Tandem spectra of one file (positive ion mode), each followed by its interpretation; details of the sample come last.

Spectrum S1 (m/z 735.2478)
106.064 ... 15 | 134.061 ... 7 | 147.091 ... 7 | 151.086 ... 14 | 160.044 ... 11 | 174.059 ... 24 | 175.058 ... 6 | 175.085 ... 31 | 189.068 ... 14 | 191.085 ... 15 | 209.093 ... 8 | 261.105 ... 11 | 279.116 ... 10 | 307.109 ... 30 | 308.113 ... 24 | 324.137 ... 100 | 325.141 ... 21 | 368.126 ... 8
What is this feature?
Best ion formula, uncertain: C32H43N6O10S2+. Likely class: Carboxylic acids and derivatives. It comes off at 83 s.
Peak formulas, by exact mass: 106.064 = C7H8N+; 147.091 = C9H11N2+; 151.086 = C8H11N2O+; 175.085 = C8H9N5+•; 209.093 = C10H13N2O3+; 261.105 = C14H17N2OS+
Possible structures for C16H21N3O5S [2M+H]+ (probability): CC1(C)SC(C(NC(=O)C(N)c2ccccc2)C(=O)O)NC1C(=O)O (0.30); other (0.70)

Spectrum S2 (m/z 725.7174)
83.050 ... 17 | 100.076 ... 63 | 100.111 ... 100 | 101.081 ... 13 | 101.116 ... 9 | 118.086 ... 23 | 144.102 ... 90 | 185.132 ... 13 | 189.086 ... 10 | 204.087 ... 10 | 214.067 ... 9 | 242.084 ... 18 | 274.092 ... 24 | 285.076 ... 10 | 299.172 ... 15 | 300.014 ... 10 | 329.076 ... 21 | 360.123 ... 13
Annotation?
Low-mass fragments fit 144.102 C7H14NO2+, 118.086 C5H12NO2+, 100.111 C6H14N+, 100.076 C5H10NO+. Formula: undetermined. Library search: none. It comes off at 99 s.

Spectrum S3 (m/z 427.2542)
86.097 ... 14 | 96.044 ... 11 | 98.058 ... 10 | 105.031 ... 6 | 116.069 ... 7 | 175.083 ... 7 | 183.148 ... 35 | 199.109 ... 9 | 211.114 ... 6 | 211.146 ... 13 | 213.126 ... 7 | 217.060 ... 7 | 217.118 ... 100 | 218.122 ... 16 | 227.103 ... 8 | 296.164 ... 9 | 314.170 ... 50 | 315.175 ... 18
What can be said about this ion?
Ion C20H35N4O6+, likely [M+H]+ of C20H34N4O6; structure open. A better scan would help confirm this. It comes off at 99 s.
Peak formulas, by exact mass: 86.097 = C5H12N+; 96.044 = C5H6NO+; 183.148 = C10H19N2O+; 217.060 = C11H9N2O3+; 217.118 = C9H17N2O4+; 227.103 = C10H15N2O4+; 296.164 = C19H22NO2+; 314.170 = C14H24N3O5+

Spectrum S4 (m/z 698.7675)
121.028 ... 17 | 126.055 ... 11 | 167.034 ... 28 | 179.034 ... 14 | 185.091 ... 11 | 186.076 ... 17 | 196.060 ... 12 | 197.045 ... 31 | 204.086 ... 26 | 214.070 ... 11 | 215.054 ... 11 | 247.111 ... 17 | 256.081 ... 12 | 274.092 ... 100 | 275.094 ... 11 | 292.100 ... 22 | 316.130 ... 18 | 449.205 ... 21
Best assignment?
Low-mass fragments fit 126.055 C6H8NO2+. Formula: undetermined. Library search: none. It comes off at 100 s.

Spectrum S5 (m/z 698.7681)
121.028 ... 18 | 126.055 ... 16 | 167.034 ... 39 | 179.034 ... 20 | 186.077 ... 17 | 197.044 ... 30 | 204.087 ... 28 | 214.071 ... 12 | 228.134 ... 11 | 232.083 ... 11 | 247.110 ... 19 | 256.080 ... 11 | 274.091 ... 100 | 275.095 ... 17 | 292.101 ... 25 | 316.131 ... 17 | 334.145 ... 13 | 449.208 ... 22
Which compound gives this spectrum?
Low-mass fragments fit 126.055 C6H8NO2+. Formula: undetermined. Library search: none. It comes off at 102 s.

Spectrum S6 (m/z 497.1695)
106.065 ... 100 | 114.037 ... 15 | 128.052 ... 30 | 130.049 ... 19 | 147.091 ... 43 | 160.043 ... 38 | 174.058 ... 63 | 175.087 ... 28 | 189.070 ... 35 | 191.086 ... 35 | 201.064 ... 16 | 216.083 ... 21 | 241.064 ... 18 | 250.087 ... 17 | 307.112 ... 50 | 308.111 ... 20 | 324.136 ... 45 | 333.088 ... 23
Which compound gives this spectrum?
Reads as calcium adduct ion (CaC17H35N3O9S+). It comes off at 109 s.

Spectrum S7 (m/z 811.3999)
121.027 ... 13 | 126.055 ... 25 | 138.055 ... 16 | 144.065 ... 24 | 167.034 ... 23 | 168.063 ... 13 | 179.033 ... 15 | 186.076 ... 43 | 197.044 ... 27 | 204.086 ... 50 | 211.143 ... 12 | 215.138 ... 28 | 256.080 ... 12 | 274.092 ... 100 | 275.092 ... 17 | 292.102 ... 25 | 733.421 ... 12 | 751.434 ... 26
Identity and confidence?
Low-mass fragments fit 144.065 C6H10NO3+, 138.055 C7H8NO2+. Formula: undetermined. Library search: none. It comes off at 112 s.

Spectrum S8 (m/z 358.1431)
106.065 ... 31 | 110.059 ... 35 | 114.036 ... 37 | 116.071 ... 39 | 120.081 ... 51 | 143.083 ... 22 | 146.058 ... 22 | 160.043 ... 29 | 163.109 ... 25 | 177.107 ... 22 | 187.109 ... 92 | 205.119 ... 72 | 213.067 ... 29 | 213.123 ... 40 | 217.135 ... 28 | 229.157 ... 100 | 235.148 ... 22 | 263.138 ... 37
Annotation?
Best ion formula, uncertain: C15H24N3O5S+. A better scan would help confirm this. It comes off at 114 s.
Peak formulas, by exact mass: 106.065 = C7H8N+; 110.059 = C6H8NO+; 114.036 = C5H8NS+; 116.071 = C5H10NO2+; 120.081 = C8H10N+; 160.043 = C6H10NO2S+; 205.119 = C8H17N2O4+; 213.123 = C10H17N2O3+; 229.157 = C14H19N3+•; 263.138 = C14H19N2O3+ (loss of CH5NO2S)
Possible structures for C15H23N3O5S [M+H]+ (probability): CSCCC(NC(=O)C1CCC(=O)N1)C(=O)N1CCCC1C(=O)O (in silico) (0.08); Mullinamide B, CSCCC1NC(=O)C2CCCN2C(=O)C(CCC(=O)O)NC1=O (0.04); other (0.88)

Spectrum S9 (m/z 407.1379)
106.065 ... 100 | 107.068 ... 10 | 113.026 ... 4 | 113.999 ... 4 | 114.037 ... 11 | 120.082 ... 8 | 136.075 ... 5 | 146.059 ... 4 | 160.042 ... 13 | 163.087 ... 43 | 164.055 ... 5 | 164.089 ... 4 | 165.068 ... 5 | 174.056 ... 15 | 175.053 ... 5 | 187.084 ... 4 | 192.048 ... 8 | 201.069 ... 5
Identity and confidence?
Tentatively CNC(=O)NC(C(=O)NC1C(=O)N2C1SC(C)(C)C2C(=O)O)c1ccccc1 or a related isomer (C18H22N4O5S, [M+H]+). Likely class: Peptidomimetics. It comes off at 115 s.
Peak formulas, by exact mass: 106.065 = C7H8N+; 114.037 = C5H8NS+; 136.075 = C8H10NO+; 146.059 = C9H8NO+; 160.042 = C6H10NO2S+; 163.087 = C9H11N2O+; 164.055 = C5H10NO5+; 165.068 = C5H13N2O2S+; 192.048 = C10H10NOS+
Possible structures for C18H22N4O5S [M+H]+ (probability): CC1(C)SC2C(NC(=O)C(NC(=O)CN)c3ccccc3)C(=O)N2C1C(=O)O (0.30); CNC(=O)NC(C(=O)NC1C(=O)N2C1SC(C)(C)C2C(=O)O)c1ccccc1 (0.11); other (0.59)

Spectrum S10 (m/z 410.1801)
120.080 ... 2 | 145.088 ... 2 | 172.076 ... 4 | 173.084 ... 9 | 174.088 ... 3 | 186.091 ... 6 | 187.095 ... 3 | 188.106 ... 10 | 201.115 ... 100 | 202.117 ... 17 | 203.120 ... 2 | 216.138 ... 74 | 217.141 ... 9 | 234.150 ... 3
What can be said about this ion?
Best ion formula, uncertain: C20H28NO8+. A better scan would help confirm this. It comes off at 119 s.
Peak formulas, by exact mass: 186.091 = C12H12NO+; 188.106 = C12H14NO+; 201.115 = C13H15NO+•; 216.138 = C14H18NO+

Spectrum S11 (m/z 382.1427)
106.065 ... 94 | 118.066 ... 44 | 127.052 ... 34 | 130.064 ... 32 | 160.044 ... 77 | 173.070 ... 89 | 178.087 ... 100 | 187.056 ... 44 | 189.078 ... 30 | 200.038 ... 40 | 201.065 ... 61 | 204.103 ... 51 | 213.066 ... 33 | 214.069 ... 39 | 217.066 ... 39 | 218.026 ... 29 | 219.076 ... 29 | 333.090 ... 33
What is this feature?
Ion C17H24N3O5S+, likely [M+H]+ of C17H23N3O5S; structure open. Likely class: Carboxylic acids and derivatives. A better scan would help confirm this. It comes off at 121 s.
Peak formulas, by exact mass: 106.065 = C7H8N+; 118.066 = C8H8N+; 173.070 = C10H9N2O+; 189.078 = C11H11NO2+•; 200.038 = C8H10NO3S+; 201.065 = C11H9N2O2+; 204.103 = C12H14NO2+; 213.066 = C12H9N2O2+; 214.069 = C13H12NS+; 217.066 = C11H11N3S+•; 219.076 = C11H11N2O3+; 333.090 = C16H17N2O4S+ (loss of CH7NO)

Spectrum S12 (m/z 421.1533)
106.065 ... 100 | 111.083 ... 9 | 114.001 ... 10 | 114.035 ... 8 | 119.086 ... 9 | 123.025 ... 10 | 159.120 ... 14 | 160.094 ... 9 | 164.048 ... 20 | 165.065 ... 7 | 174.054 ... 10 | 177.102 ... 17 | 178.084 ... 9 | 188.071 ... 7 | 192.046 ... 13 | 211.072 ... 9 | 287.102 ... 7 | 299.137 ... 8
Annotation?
Tentatively CC(N)C(=O)NC(C(=O)NC1C(=O)N2C1SC(C)(C)C2C(=O)O)c1ccccc1 or a related isomer (C19H24N4O5S, [M+H]+). It comes off at 121 s.
Peak formulas, by exact mass: 106.065 = C7H8N+; 114.001 = C4H4NOS+; 119.086 = C9H11+; 123.025 = C7H7S+; 159.120 = C9H19S+; 164.048 = C4H10N3O2S+; 165.065 = C8H9N2O2+; 174.054 = C10H8NO2+; 177.102 = C10H13N2O+; 188.071 = C11H10NO2+; 192.046 = C8H8N4S+•; 211.072 = C9H11N2O4+; 287.102 = C15H15N2O4+
Possible structures for C19H24N4O5S [M+H]+ (probability): CC(N)C(=O)NC(C(=O)NC1C(=O)N2C1SC(C)(C)C2C(=O)O)c1ccccc1 (0.40); other (0.60)

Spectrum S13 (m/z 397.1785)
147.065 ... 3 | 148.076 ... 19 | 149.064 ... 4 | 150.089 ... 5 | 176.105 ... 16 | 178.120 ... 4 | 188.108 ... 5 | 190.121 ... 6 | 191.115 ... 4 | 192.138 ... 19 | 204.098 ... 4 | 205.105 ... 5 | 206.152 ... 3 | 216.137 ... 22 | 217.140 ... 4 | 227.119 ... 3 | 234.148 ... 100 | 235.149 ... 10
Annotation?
Best ion formula, uncertain: C19H29N2O5S+. It comes off at 128 s.
Peak formulas, by exact mass: 148.076 = C9H10NO+; 188.108 = C12H14NO+; 192.138 = C12H18NO+; 205.105 = C13H17S+; 216.137 = C14H18NO+; 234.148 = C14H20NO2+

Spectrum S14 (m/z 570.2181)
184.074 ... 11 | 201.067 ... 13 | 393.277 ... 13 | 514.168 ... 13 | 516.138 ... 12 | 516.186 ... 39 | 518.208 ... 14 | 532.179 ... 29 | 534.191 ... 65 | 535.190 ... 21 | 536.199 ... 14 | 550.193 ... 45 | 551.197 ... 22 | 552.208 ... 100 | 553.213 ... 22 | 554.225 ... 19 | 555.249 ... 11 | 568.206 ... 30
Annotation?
Neutral losses: H2O to 552.208, 3 H2O to 516.186. Formula: undetermined. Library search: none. It comes off at 130 s.

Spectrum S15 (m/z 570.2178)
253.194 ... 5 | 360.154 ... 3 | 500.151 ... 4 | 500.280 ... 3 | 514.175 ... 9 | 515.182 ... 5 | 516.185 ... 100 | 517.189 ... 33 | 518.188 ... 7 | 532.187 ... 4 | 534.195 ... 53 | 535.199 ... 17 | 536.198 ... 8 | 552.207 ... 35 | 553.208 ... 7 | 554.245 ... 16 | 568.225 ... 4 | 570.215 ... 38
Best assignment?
Neutral losses: H2O to 552.207, 2 H2O to 534.195, 3 H2O to 516.185. Formula: undetermined. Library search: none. It comes off at 134 s.

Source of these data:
Species: Mus musculus
Instrument: impact
Genotype: ApoE knockout
Material: feces
Project: ApoE-Knockout Mice Hypoxia Antibiotics
MassIVE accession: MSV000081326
